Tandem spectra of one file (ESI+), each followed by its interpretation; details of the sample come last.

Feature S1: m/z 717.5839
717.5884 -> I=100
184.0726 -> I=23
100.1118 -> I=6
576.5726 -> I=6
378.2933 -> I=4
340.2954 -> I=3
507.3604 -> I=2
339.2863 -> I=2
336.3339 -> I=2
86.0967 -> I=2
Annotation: Low-mass fragments fit 100.1118 C6H14N+, 86.0967 C5H12N+. Formula: undetermined. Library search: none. Eluted at 436 s.

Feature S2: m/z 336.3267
336.3254 -> I=100 <C22H42NO+ (precursor)>
319.3001 -> I=51 <C22H39O+ (NH3 lost)>
301.2916 -> I=22 <C22H37+ (H2O + NH3 lost)>
161.1344 -> I=6
123.1154 -> I=5
238.2129 -> I=5
81.0707 -> I=5 <C6H9+>
163.1486 -> I=5 <C12H19+>
95.0870 -> I=5
294.1411 -> I=5
Annotation: Ion formula probably C22H42NO+. (p = 0.80). Eluted at 224 s.

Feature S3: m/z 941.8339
941.8242 -> I=100 <C59H109N2O6+ (precursor)>
856.7453 -> I=16 <C54H98NO6+ (C5H11N lost)>
594.5704 -> I=4
59.0639 -> I=4
629.5355 -> I=3 <C40H71NO4+•>
881.7388 -> I=3
897.7319 -> I=2
620.5655 -> I=2
578.5233 -> I=2
883.7556 -> I=2 <C55H99N2O6+ (C4H10 lost)>
Annotation: Ion formula probably C59H109N2O6+. Another ion of the same compound would help confirm this. (p = 0.74). Eluted at 629 s.

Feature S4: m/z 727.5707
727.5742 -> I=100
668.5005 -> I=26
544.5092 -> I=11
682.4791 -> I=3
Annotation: Neutral losses: C3H9N to 668.5005. Formula candidates: C39H81N2NaO6P+ (82% of fragment height). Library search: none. Eluted at 363 s.

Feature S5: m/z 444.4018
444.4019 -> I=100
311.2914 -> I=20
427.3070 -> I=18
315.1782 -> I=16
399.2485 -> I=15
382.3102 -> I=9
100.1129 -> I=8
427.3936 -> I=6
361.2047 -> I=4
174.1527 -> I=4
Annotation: Ion formula probably C26H54NO4+. A better scan would help confirm this. Eluted at 264 s.

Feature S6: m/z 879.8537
578.5241 -> I=100
606.5547 -> I=98
580.5391 -> I=94
579.5349 -> I=53 <C37H71O4+>
605.5520 -> I=48
577.5192 -> I=47
Annotation: Ion formula probably C55H111N2O5+. Another ion of the same compound would help confirm this. (p = 0.69). Eluted at 648 s.

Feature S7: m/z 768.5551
184.0735 -> I=100 <C5H15NO4P+>
627.5347 -> I=65 <C41H71O4+>
579.5364 -> I=5 <C37H71O4+>
Annotation: Ion formula probably C43H79NO8P+. Class: Glycerophospholipids. (p = 0.84). Eluted at 408 s.

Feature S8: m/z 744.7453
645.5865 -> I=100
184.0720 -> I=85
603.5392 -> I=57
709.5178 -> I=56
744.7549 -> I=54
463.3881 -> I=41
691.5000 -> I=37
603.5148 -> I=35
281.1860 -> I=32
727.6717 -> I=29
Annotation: Formula: undetermined. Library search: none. Eluted at 556 s.

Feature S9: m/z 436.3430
436.3397 -> I=100 <C26H46NO4+ (precursor)>
391.2841 -> I=86 <C24H39O4+ (C2H7N lost)>
149.0219 -> I=63
167.0319 -> I=15
279.1609 -> I=10 <C16H23O4+>
401.3119 -> I=7
261.1497 -> I=5
113.1365 -> I=4
353.1766 -> I=4
Annotation: Ion formula probably C26H46NO4+. Another ion of the same compound would help confirm this. (p = 0.71). Eluted at 236 s.

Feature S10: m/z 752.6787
752.6785 -> I=100 <C46H90NO6+ (precursor)>
479.4082 -> I=20 <C30H55O4+>
495.4440 -> I=16 <C31H59O4+>
537.4956 -> I=13
493.4246 -> I=13 <C31H57O4+>
453.3951 -> I=10 <C28H53O4+>
563.4948 -> I=9 <C35H65NO4+•>
507.4439 -> I=9 <C32H59O4+>
467.4022 -> I=9
481.4207 -> I=8
Annotation: Ion formula probably C46H90NO6+. (p = 0.80). Eluted at 579 s.

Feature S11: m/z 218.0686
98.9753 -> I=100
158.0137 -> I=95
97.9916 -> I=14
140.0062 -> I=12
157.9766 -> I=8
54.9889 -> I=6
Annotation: Reads as calcium adduct ion (CaC5H17NO4Na+). (p = 0.55). Eluted at 572 s.

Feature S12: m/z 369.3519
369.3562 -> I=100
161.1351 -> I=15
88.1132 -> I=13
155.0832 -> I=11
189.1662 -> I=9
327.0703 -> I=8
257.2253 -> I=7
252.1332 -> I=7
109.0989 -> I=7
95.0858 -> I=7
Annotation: Low-mass fragments fit 95.0858 C7H11+, 88.1132 C5H14N+. Formula: undetermined. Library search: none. Eluted at 472 s.

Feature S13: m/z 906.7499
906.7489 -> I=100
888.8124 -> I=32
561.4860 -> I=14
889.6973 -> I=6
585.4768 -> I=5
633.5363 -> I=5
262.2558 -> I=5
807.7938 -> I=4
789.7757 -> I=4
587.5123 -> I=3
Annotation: Ion formula probably C58H100NO6+. Eluted at 598 s.

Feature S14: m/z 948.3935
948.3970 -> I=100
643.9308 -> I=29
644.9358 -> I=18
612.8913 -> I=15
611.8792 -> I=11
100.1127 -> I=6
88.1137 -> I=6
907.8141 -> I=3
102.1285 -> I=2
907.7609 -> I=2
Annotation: Low-mass fragments fit 102.1285 C6H16N+, 100.1127 C6H14N+. Formula: undetermined. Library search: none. Eluted at 639 s.

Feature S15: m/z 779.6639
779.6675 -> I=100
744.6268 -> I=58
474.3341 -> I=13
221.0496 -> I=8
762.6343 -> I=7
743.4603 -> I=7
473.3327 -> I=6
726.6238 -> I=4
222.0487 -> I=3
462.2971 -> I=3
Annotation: Neutral losses: NH3 to 762.6343, H2O + NH3 to 744.6268. Formula: undetermined. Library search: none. Eluted at 520 s.

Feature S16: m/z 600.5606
565.5186 -> I=100 <C36H69O4+ (H2O + NH3 lost)>
415.2559 -> I=30
313.2758 -> I=23 <C19H37O3+>
327.2914 -> I=20 <C20H39O3+>
583.4353 -> I=11
369.3481 -> I=10
383.3152 -> I=10
299.2606 -> I=9
133.0853 -> I=9
439.3915 -> I=8
Annotation: Ion formula probably C36H74NO5+. Eluted at 487 s.

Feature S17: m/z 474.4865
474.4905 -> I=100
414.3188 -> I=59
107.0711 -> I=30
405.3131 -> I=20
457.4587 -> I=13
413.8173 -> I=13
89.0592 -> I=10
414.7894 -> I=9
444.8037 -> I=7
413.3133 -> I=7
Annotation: Neutral losses: NH3 to 457.4587. Low-mass fragments fit 107.0711 C4H11O3+, 89.0592 C4H9O2+. Formula: undetermined. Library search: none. Eluted at 464 s.

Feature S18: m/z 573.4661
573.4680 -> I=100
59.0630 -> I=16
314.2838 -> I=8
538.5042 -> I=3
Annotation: Ion formula probably C35H66KO3+. Another ion of the same compound would help confirm this. Eluted at 451 s.

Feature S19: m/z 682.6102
682.6091 -> I=100 <C45H80NO3+ (precursor)>
367.3383 -> I=75 <C27H43+>
369.3506 -> I=71 <C27H45+>
385.3477 -> I=36 <C27H45O+>
665.4596 -> I=14
665.5935 -> I=11
233.2300 -> I=8
241.1960 -> I=6 <C18H25+>
203.1848 -> I=6
552.3396 -> I=5
Annotation: Probably CE 18:2;O, C45H76O3, as [M+NH4]+. (p = 0.90). Eluted at 589 s.

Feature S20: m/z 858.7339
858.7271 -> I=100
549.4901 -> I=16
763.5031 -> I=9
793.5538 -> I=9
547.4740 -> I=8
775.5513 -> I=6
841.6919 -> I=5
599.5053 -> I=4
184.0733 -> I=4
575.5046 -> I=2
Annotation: Formula: undetermined. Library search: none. Eluted at 568 s.

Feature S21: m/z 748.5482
748.5471 -> I=100 <C40H79NO9P+ (precursor)>
184.0739 -> I=19 <C5H15NO4P+>
709.5811 -> I=1
Annotation: C40H79NO9P+; most likely C40H78NO9P as [M+H]+. No structure assigned. Class: Glycerophospholipids. (p = 0.78). Eluted at 314 s.

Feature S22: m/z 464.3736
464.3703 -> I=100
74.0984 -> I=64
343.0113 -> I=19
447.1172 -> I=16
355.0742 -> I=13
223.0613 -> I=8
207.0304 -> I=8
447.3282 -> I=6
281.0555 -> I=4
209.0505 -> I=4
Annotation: Ion formula probably C28H50NO4+. A better scan would help confirm this. Eluted at 244 s.

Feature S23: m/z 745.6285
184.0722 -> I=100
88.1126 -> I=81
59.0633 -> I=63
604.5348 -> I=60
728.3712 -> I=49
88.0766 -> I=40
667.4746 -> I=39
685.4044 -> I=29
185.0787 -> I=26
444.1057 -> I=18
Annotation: Ion formula probably C42H86N2O6P+. A better scan would help confirm this. Eluted at 562 s.

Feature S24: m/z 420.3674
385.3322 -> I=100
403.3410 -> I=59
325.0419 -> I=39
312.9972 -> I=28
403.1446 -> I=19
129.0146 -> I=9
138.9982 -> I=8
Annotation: Neutral losses: NH3 to 403.3410, H2O + NH3 to 385.3322. Formula: undetermined. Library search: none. Eluted at 207 s.

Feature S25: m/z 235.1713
235.1704 -> I=100 <C15H23O2+ (precursor)>
179.1078 -> I=22 <C11H15O2+ (C4H8 lost)>
57.0719 -> I=15
151.0616 -> I=2
Annotation: Tentatively 3,5-Ditert-butyl-4-hydroxybenzaldehyde, CC(C)(C)c1cc(C=O)cc(C(C)(C)C)c1O (C15H22O2, [M+H]+). A better scan would help confirm this. (p = 0.68). Eluted at 492 s.
Ranked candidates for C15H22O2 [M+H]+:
  3,5-Ditert-butyl-4-hydroxybenzaldehyde, CC(C)(C)c1cc(C=O)cc(C(C)(C)C)c1O: 0.68
  3,5-Di-tert-butylsalicylaldehyde, CC(C)(C)c1cc(C=O)c(O)c(C(C)(C)C)c1: 0.04
  other: 0.28

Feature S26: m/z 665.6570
548.5410 -> I=100 <C36H70NO2+>
566.5533 -> I=33 <C36H72NO3+ (C6H13N lost)>
264.2695 -> I=29 <C18H34N+>
665.6534 -> I=22 <C42H85N2O3+ (precursor)>
530.5275 -> I=10
236.2384 -> I=8 <C16H30N+>
Annotation: Probably Cer 42:2;O2, C42H81NO3, as [M+NH4]+. (p = 0.76). Eluted at 444 s.

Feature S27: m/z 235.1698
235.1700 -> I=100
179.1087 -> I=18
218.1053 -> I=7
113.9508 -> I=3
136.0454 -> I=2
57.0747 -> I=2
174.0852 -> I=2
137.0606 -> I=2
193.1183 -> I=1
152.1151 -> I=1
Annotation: Composition C15H23O2+; not identified further. A better scan would help confirm this. Eluted at 449 s.

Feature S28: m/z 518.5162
518.5141 -> I=100 <C31H68NO4+ (precursor)>
151.0965 -> I=64 <C6H15O4+>
319.2858 -> I=10 <C18H39O4+>
89.0578 -> I=5
89.0657 -> I=5
133.0880 -> I=4
333.3029 -> I=4
100.1146 -> I=3
Annotation: C31H68NO4+; most likely C31H64O4 as [M+NH4]+. No structure assigned. Class: Organooxygen compounds. (p = 0.71). Eluted at 443 s.
Ranked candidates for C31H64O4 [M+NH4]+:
  2-[2-(2-pentacosoxyethoxy)ethoxy]ethanol, CCCCCCCCCCCCCCCCCCCCCCCCCOCCOCCOCCO: 0.39
  1-[2-[2-(2-dodecoxyethoxy)ethoxy]ethoxy]tridecane, CCCCCCCCCCCCCOCCOCCOCCOCCCCCCCCCCCC: 0.19
  other: 0.42

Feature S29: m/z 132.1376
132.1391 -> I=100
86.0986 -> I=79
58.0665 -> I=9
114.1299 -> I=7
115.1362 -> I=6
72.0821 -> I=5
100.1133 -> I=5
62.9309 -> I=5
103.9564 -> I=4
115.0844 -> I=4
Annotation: Ion formula probably C7H18NO+. The call may need more than this one scan. Eluted at 661 s.

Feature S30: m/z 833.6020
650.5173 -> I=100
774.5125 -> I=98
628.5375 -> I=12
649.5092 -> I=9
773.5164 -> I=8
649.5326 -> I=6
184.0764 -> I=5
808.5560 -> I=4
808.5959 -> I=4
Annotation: Ion formula probably C47H87NaO8P+. Another ion of the same compound would help confirm this. (p = 0.62). Eluted at 412 s.

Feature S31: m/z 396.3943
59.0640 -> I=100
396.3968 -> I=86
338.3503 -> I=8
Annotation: Ion formula probably C24H50N3O+. Another ion of the same compound would help confirm this. Eluted at 268 s.

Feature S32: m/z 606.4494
606.4514 -> I=100 <C32H65NO7P+ (precursor)>
184.0741 -> I=11 <C5H15NO4P+>
588.4503 -> I=6
104.1095 -> I=3
588.4180 -> I=3
565.2800 -> I=2
589.3378 -> I=1
258.1107 -> I=1 <C8H21NO6P+>
262.9814 -> I=1
Annotation: Probably LPC 24:1, C32H64NO7P, as [M+H]+. (p = 0.86). Eluted at 255 s.

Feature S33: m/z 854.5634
854.5668 -> I=100 <C48H82NNaO8P+ (precursor)>
795.4919 -> I=17 <C45H73NaO8P+ (C3H9N lost)>
671.5081 -> I=16 <C45H67O4+>
796.5537 -> I=3
184.0753 -> I=3 <C12H10NO+>
828.5419 -> I=2
771.5545 -> I=2
649.5181 -> I=2
627.5304 -> I=1
577.5173 -> I=1
Annotation: C48H82NNaO8P+; most likely C48H82NO8P as [M+Na]+. No structure assigned. Class: Glycerophospholipids. (p = 0.88). Eluted at 361 s.

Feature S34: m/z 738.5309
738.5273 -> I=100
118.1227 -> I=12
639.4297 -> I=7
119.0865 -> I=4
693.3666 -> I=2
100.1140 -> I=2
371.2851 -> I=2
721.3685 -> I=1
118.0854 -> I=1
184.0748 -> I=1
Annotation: Low-mass fragments fit 119.0865 C9H11+, 118.1227 C6H16NO+, 118.0854 C5H12NO2+. Formula candidates: C45H72NO7+ (68% of fragment height). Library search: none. Eluted at 293 s.

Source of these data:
Organism: Homo sapiens
Clinical group: scleroderma with PAH
Material: plasma
Method: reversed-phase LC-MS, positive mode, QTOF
Treatment: rest
Data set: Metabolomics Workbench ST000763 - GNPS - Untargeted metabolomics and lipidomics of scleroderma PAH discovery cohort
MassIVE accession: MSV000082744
